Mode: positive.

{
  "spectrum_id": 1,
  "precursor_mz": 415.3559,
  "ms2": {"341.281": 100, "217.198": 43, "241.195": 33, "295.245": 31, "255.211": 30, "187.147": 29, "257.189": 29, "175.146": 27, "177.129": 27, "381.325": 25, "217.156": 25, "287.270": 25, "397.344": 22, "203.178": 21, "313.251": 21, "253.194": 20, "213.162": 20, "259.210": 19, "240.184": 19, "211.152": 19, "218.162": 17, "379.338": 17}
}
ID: Neutral losses: H2O to 397.344. Fragments: 255.211 C19H27+, 241.195 C18H25+. Tentative composition C28H47O2+. Much of the strong signal is not assigned to this ion. Elutes at 8.5 min.

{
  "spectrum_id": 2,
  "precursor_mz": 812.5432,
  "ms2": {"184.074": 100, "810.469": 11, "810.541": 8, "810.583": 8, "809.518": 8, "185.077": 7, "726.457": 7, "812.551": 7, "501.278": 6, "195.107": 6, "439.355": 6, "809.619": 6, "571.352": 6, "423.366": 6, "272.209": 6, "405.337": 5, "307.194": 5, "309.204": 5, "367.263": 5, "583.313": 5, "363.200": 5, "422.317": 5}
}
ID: Tentative composition C44H79NO10P+. This scan alone may not settle the call. Elutes at 8.5 min.

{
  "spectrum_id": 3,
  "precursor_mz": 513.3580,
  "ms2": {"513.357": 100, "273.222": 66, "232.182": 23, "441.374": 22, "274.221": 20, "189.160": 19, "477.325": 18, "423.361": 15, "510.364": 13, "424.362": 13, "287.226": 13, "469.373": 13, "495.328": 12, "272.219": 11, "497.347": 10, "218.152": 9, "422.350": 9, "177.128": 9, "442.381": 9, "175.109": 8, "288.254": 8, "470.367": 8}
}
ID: Tentative composition C32H49O5+. Elutes at 8.5 min.

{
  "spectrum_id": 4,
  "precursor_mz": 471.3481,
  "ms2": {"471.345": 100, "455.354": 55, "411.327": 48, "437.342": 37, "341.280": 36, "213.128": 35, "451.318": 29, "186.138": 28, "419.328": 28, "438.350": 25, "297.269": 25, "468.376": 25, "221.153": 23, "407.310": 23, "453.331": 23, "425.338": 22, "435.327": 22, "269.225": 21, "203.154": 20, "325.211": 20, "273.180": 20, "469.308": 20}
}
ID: Neutral losses: 2 H2O to 435.327, C2H4O2 to 411.327. The ion is C30H47O4+. This scan alone may not settle the call. Elutes at 8.5 min.

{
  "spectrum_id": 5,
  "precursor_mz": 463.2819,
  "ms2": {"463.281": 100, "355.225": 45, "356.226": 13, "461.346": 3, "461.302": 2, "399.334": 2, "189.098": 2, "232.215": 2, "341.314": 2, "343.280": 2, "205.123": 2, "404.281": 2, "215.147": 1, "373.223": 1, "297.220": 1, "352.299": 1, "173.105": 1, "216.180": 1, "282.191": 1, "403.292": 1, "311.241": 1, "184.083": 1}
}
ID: Tentative composition C28H40NaO4+. Confidence 0.54. Elutes at 8.5 min.
Chance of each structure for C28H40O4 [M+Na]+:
- Jiangxienone, CC(C)C(C)C=CC(C)C1CCC2C(=CC(=O)OC3(C)CCC=CC3=O)C(=O)CCC21C, p=0.20
- something else, p=0.80

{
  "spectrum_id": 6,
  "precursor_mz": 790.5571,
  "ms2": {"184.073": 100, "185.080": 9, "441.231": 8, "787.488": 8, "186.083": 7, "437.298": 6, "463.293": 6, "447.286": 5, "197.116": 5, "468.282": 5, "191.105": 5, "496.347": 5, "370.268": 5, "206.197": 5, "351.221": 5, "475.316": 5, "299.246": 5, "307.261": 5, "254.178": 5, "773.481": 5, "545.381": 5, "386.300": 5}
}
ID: Main product ions: 185.080 C9H13O4+, 184.073 C5H15NO4P+. Tentative composition C42H81NO10P+. Likely class: Glycerophospholipids. Confidence 0.90. Elutes at 8.6 min.

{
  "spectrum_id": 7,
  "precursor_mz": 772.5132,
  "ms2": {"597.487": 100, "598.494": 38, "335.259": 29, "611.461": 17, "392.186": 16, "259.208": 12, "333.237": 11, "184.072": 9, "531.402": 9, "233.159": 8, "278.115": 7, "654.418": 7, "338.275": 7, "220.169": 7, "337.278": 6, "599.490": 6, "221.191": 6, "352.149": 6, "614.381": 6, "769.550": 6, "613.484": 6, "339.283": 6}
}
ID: Peaks explained: 611.461 C32H68O8P+, 598.494 C35H69NO4P+, 392.186 C24H26NO4+, 335.259 C21H35O3+. Tentative composition C41H75NO10P+. Confidence 0.64. Elutes at 8.7 min.

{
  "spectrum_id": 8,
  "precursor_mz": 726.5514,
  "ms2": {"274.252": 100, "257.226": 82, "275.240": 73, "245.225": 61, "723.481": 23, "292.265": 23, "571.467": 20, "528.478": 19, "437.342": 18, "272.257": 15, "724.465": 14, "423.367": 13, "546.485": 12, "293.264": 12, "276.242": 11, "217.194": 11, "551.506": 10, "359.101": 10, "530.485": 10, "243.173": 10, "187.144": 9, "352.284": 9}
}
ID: The ion is C41H76NO9+. This scan alone may not settle the call. Elutes at 8.7 min.

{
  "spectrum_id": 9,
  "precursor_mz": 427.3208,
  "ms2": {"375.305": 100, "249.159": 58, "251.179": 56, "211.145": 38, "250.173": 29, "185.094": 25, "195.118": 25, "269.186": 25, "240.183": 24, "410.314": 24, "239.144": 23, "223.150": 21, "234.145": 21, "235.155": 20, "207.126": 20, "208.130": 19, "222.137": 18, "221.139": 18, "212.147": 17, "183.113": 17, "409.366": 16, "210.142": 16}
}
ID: Fragment formulas: 251.179 C19H23+, 239.144 C17H19O+, 195.118 C15H15+. Tentative composition C28H43O3+. Much of the strong signal is not assigned to this ion. Elutes at 8.8 min.

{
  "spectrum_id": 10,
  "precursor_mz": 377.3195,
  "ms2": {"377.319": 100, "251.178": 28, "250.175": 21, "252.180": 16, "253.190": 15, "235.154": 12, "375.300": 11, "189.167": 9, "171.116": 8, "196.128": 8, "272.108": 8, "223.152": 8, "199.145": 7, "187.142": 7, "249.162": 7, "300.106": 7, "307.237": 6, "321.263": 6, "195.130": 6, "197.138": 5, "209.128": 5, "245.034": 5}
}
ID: Peaks explained: 251.178 C19H23+, 171.116 C13H15+. Tentative composition C28H41+. Elutes at 8.8 min.

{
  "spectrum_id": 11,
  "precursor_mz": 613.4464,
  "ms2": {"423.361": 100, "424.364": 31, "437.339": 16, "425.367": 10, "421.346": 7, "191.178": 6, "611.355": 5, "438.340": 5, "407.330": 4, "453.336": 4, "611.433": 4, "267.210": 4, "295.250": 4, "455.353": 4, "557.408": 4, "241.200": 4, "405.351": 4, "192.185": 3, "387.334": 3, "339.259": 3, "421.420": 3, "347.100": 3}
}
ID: Fragments: 453.336 C30H45O3+, 437.339 C30H45O2+, 423.361 C30H47O+, 421.346 C30H45O+, 407.330 C29H43O+, 191.178 C14H23+. Tentative composition C38H61O6+. Confidence 0.80. Elutes at 8.9 min.
Chance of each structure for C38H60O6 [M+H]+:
- CCOC(=O)CC(=O)CC1OC2C3C4CCC5C6(C)CCC(OC(C)=O)C(C)(C)C6CCC5(C)C4(C)CCC13CCC2(C)C, p=0.13
- CCCC(=O)OC1CC2(C)C(CCC3(C)C2CC=C2C4CC(C)(C)CCC4(C(=O)O)CCC23C)C(C)(C)C1OC(=O)CCC, p=0.09
- CC1(C)CCC2(C(=O)O)CCC3(C)C(=CCC4C5(C)CCC(OC(=O)CCCCCCC(=O)O)C(C)(C)C5CCC43C)C2C1, p=0.05
- COC(=O)CCCCC(=O)OC1CCC2(C)C(CCC3(C)C2CC=C2C4CC(C)(C)CCC4(C(=O)OC)CCC23C)C1(C)C, p=0.04
- something else, p=0.69

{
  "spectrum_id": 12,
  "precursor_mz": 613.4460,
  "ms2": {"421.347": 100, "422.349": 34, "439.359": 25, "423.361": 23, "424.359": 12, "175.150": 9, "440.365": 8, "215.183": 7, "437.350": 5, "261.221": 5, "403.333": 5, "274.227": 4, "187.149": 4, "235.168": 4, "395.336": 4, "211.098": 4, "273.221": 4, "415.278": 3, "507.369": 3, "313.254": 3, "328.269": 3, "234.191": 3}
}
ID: Main product ions: 423.361 C30H47O+, 421.347 C30H45O+, 261.221 C18H29O+, 187.149 C14H19+. Likely formula C38H60O6 ([M+H]+, ion C38H61O6+). Likely class: Prenol lipids. Confidence 0.78. Elutes at 8.9 min.
Chance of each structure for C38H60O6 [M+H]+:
- CCC(C)(CC(=O)O)CC(=O)OC1CCC2(C)C(CCC3(C)C2CC=C2C4CC(C)(C)CCC4(C(=O)O)CCC23C)C1(C)C, p=0.20
- CC1(C)CCC2(C(=O)O)CCC3(C)C(=CCC4C5(C)CCC(OC(=O)CCCCCCC(=O)O)C(C)(C)C5CCC43C)C2C1, p=0.05
- COC(=O)CCCCC(=O)OC1CCC2(C)C(CCC3(C)C2CC=C2C4CC(C)(C)CCC4(C(=O)OC)CCC23C)C1(C)C, p=0.05
- CC(=O)OC1CCC2(C)C(CCC3(C)C2CC=C2C4C(C)C(C)CCC4(C(=O)OCOC(=O)C(C)(C)C)CCC23C)C1(C)C, p=0.04
- C=C(C)C1CCC2(C(=O)O)CCC3(C)C(CCC4C5(C)CCC(OC(=O)CC(C)(C)CC(=O)OC)C(C)(C)C5CCC43C)C12, p=0.04
- something else, p=0.62

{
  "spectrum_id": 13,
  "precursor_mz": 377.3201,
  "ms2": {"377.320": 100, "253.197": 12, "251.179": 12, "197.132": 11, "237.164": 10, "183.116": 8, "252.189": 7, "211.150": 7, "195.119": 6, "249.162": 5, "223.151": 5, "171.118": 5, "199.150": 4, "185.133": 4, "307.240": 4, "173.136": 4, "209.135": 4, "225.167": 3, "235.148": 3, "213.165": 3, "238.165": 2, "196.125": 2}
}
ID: Tentative composition C28H41+. This scan alone may not settle the call. Elutes at 8.9 min.

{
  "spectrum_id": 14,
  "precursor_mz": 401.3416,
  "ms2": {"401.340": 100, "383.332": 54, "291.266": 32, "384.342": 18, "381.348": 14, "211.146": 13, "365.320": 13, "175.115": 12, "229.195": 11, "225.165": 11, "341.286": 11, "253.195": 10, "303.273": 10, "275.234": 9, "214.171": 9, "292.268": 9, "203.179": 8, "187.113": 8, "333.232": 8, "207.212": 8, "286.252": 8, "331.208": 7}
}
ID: Neutral losses: H2O to 383.332, 2 H2O to 365.320. Peaks explained: 383.332 C27H43O+, 365.320 C27H41+, 229.195 C17H25+, 203.179 C15H23+. Likely formula C27H44O2 ([M+H]+, ion C27H45O2+). Elutes at 9.0 min.

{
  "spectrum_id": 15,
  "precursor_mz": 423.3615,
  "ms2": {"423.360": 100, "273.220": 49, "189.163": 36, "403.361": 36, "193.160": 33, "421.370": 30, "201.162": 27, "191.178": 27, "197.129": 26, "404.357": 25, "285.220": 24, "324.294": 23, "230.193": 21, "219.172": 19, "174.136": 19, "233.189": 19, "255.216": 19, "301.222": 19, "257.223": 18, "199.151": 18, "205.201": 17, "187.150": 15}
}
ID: Main product ions: 285.220 C20H29O+, 273.220 C19H29O+, 233.189 C16H25O+, 189.163 C14H21+. Tentative composition C30H47O+. Much of the strong signal is not assigned to this ion. Elutes at 9.0 min.

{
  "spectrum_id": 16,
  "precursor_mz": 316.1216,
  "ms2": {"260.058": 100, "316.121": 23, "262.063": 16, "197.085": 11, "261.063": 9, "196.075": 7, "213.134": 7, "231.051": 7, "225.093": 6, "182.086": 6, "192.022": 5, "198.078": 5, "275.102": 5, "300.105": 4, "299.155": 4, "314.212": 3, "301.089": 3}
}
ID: Neutral losses: C4H8 to 260.058. [M+H]+ of C17H18ClN3O, probably Bumetrizole, Cc1cc(-n2nc3ccc(Cl)cc3n2)c(O)c(C(C)(C)C)c1. Likely class: Azoles. Confidence 0.87. Elutes at 9.1 min.
Chance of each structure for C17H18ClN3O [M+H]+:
- Bumetrizole, Cc1cc(-n2nc3ccc(Cl)cc3n2)c(O)c(C(C)(C)C)c1, p=0.87
- something else, p=0.13

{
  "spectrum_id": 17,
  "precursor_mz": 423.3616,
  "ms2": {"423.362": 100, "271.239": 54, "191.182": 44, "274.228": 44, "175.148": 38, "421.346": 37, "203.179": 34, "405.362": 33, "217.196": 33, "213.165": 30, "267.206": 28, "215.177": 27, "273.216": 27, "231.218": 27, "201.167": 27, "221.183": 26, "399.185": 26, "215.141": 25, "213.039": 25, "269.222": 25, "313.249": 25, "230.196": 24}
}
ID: Tentative composition C30H47O+. This scan alone may not settle the call. Much of the strong signal is not assigned to this ion. Elutes at 9.1 min.

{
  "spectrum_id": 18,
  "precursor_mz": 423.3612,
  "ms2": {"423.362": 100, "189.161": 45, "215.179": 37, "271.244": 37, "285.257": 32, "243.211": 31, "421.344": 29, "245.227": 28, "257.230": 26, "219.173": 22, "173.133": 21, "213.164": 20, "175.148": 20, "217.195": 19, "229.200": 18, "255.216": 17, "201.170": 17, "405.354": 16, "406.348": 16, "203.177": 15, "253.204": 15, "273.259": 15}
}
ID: Main product ions: 285.257 C21H33+, 245.227 C18H29+, 243.211 C18H27+, 215.179 C16H23+. Tentative composition C30H47O+. Elutes at 9.1 min.

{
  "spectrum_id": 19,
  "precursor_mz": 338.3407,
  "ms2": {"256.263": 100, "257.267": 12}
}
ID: [M+H]+ of C22H43NO; probably N-cyclohexylhexadecanamide, CCCCCCCCCCCCCCCC(=O)NC1CCCCC1 or a near isomer. Confidence 0.74. Elutes at 9.1 min.
Chance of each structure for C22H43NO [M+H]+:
- N-cyclohexylhexadecanamide, CCCCCCCCCCCCCCCC(=O)NC1CCCCC1, p=0.74
- something else, p=0.26

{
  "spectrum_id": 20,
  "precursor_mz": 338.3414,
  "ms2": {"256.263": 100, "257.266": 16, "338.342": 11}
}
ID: [M+H]+ of C22H43NO; probably N-cyclohexylhexadecanamide, CCCCCCCCCCCCCCCC(=O)NC1CCCCC1 or a near isomer. Confidence 0.75. Elutes at 9.1 min.
Chance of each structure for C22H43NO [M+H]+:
- N-cyclohexylhexadecanamide, CCCCCCCCCCCCCCCC(=O)NC1CCCCC1, p=0.75
- something else, p=0.25

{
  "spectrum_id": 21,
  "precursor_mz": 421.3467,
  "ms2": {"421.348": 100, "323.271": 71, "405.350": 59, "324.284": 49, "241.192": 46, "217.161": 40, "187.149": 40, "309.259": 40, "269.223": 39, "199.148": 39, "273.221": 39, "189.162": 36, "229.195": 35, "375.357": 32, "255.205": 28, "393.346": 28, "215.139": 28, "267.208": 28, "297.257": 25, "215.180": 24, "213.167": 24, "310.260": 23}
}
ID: Tentative composition C30H45O+. This scan alone may not settle the call. Elutes at 9.1 min.

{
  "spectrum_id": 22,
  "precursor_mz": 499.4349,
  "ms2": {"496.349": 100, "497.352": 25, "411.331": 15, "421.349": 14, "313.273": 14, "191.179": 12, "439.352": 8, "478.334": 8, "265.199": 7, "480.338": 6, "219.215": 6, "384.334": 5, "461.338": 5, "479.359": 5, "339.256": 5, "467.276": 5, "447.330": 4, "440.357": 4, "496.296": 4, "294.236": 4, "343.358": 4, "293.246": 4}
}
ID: Tentative composition C30H59O5+. This scan alone may not settle the call. Much of the strong signal is not assigned to this ion. Elutes at 9.2 min.

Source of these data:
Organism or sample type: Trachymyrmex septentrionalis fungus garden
Mass spectrometer: maXis
Extract: dichloromethane/methanol
Material: fungus garden
Method: C18 reversed phase, ESI, maXis Q-TOF
Dataset: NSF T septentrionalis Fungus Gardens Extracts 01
